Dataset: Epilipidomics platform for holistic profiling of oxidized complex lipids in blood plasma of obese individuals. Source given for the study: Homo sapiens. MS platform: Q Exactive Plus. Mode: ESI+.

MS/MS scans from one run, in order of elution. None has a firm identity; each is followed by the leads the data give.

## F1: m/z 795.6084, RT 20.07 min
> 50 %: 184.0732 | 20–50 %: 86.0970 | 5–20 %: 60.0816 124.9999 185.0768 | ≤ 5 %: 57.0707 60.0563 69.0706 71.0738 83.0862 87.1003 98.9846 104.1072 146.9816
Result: Likely the lipid PC O-38:5 (C46H84NO7P, [M+H]+). The selected precursor is its M+1 isotope peak.

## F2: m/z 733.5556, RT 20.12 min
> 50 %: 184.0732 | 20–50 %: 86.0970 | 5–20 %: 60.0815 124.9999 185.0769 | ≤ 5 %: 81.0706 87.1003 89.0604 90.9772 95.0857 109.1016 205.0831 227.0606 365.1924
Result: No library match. Formula: undetermined. Fragments with one fitting formula: 86.0970 C5H12N+, 60.0815 C3H10N+.

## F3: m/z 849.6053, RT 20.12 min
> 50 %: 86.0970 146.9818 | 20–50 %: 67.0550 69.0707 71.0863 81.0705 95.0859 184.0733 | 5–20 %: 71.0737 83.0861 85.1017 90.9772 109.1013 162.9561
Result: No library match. Formula: undetermined. Fragments with one fitting formula: 109.1013 C8H13+, 95.0859 C7H11+, 86.0970 C5H12N+, 85.1017 C6H13+, 83.0861 C6H11+, 81.0705 C6H9+, 71.0863 C5H11+, 67.0550 C5H7+.

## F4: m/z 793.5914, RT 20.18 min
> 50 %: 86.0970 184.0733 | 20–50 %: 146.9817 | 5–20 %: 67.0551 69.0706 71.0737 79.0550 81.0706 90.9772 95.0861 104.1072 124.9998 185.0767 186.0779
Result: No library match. Formula: undetermined. Fragments with one fitting formula: 104.1072 C5H14NO+, 95.0861 C7H11+, 86.0970 C5H12N+, 81.0706 C6H9+, 79.0550 C6H7+, 69.0706 C5H9+.

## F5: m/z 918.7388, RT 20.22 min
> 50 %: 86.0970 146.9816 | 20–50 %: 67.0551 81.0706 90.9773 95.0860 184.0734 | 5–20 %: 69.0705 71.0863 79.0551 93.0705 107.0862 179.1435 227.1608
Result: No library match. Formula: undetermined. Fragments with one fitting formula: 107.0862 C8H11+, 95.0860 C7H11+, 93.0705 C7H9+, 86.0970 C5H12N+, 81.0706 C6H9+, 71.0863 C5H11+, 69.0705 C5H9+.

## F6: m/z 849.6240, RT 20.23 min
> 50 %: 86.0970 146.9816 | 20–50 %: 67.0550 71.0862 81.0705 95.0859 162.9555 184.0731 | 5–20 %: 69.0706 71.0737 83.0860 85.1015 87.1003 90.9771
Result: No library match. Formula: undetermined. Fragments with one fitting formula: 95.0859 C7H11+, 86.0970 C5H12N+, 85.1015 C6H13+, 83.0860 C6H11+, 81.0705 C6H9+, 71.0862 C5H11+, 69.0706 C5H9+.

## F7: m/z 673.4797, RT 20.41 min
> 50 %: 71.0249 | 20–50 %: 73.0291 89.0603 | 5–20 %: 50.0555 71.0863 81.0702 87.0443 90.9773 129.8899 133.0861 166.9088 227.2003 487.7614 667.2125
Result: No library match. Formula: undetermined. Fragments with one fitting formula: 89.0603 C4H9O2+, 87.0443 C4H7O2+, 81.0702 C6H9+, 73.0291 C3H5O2+. Commonly read as 89.0603 (polyethylene glycol unit), though other structures fit.

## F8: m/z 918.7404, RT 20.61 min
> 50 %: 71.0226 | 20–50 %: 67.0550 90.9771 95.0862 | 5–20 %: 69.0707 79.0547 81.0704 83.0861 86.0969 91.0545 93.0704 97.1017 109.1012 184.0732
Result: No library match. Formula: undetermined. Fragments with one fitting formula: 109.1012 C8H13+, 97.1017 C7H13+, 95.0862 C7H11+, 93.0704 C7H9+, 91.0545 C7H7+, 86.0969 C5H12N+, 83.0861 C6H11+, 81.0704 C6H9+, 79.0547 C6H7+, 67.0550 C5H7+.

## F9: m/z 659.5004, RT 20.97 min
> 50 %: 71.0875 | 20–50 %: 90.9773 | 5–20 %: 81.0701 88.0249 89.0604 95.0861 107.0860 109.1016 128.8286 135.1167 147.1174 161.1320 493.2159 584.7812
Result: Ion formula probably C37H72O7P+. Much of the strong signal is not assigned to this ion.

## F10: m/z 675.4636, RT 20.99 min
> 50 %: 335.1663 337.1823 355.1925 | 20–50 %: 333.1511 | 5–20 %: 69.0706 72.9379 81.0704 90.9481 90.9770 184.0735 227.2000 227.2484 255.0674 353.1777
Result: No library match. Formula: undetermined. Fragments with one fitting formula: 81.0704 C6H9+, 69.0706 C5H9+.

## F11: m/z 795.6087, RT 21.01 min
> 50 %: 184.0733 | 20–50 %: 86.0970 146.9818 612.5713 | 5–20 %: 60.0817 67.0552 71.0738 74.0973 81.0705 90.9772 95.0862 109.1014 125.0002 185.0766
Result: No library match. Formula: undetermined. Fragments with one fitting formula: 109.1014 C8H13+, 95.0862 C7H11+, 86.0970 C5H12N+, 81.0705 C6H9+.

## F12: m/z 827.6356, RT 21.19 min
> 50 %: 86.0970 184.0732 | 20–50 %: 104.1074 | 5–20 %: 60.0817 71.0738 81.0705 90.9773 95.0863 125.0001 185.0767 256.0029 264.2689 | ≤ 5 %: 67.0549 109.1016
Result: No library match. Formula: undetermined. Fragments with one fitting formula: 104.1074 C5H14NO+, 95.0863 C7H11+, 86.0970 C5H12N+, 81.0705 C6H9+. Commonly read as 104.1074 (choline), though other structures fit.

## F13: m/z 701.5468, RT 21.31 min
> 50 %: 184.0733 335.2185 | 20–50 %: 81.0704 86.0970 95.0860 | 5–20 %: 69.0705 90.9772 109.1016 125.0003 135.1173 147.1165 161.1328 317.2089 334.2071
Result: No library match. Formula: undetermined. Fragments with one fitting formula: 161.1328 C12H17+, 109.1016 C8H13+, 95.0860 C7H11+, 86.0970 C5H12N+, 81.0704 C6H9+, 69.0705 C5H9+.

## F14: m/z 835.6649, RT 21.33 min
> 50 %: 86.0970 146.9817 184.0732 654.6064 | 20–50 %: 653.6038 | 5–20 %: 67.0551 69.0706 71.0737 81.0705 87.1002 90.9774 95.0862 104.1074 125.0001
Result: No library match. Formula: undetermined. Fragments with one fitting formula: 104.1074 C5H14NO+, 95.0862 C7H11+, 86.0970 C5H12N+, 81.0705 C6H9+, 69.0706 C5H9+.

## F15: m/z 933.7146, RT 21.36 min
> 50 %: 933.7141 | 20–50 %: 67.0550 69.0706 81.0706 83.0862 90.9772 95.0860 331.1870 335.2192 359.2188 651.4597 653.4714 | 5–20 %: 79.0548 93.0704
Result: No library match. Formula: undetermined. Fragments with one fitting formula: 95.0860 C7H11+, 93.0704 C7H9+, 83.0862 C6H11+, 81.0706 C6H9+, 79.0548 C6H7+, 69.0706 C5H9+, 67.0550 C5H7+.
